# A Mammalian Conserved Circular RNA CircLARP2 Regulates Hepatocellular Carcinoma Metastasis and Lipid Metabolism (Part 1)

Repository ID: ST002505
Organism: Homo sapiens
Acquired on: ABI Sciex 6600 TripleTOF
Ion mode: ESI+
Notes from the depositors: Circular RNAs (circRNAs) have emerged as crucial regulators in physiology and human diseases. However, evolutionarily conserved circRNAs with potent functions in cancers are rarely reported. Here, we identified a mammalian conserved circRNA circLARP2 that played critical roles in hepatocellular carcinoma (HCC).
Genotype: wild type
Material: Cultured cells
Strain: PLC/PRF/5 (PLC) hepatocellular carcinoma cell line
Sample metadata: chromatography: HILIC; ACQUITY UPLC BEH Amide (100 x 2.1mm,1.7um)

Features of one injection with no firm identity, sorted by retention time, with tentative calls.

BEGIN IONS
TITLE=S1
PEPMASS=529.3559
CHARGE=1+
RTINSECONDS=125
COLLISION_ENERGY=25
81.0452 21
122.0712 999 C6H8N3+
126.0370 15
256.2632 29
408.2922 222
529.3560 48 C30H49N4O2S+ precursor
END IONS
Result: Ion C30H49N4O2S+, likely [M]+ of C30H49N4O2S; structure open. Likely class: Diazines. Confidence 0.88.
Structure candidates for C30H49N4O2S [M]+, most likely first: CCCCCCCCC=CCCCCCCCC(=O)OCCc1sc[n+](Cc2cnc(C)nc2N)c1C (in silico): 14% | other: 86%

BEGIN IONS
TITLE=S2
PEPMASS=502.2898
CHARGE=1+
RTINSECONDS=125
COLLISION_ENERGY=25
86.0968 61 C5H12N+
104.1072 252 C5H14NO+
120.9660 46
133.1010 29
145.9974 25
146.9813 15
164.0081 28
176.9918 12
195.0027 28
264.2677 16
339.2888 105 C21H39O3+ (C2H7NNaO4P lost)
361.2704 16
379.2812 23
441.2369 200 C21H39NaO6P+ (C2H7NO lost)
443.2525 611 C21H41NaO6P+ (C2H5NO lost)
459.2473 999 C21H41NaO7P+ (C2H5N lost)
502.2954 216 C23H46NNaO7P+ precursor
END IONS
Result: Likely the lipid LPE 18:1 (C23H46NO7P, [M+Na]+). Confidence 0.86.

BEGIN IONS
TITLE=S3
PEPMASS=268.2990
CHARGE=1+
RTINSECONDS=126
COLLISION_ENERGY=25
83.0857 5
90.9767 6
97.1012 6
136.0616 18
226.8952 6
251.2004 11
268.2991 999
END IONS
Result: Composition C18H38N+; not identified further. This scan alone may not settle the call.
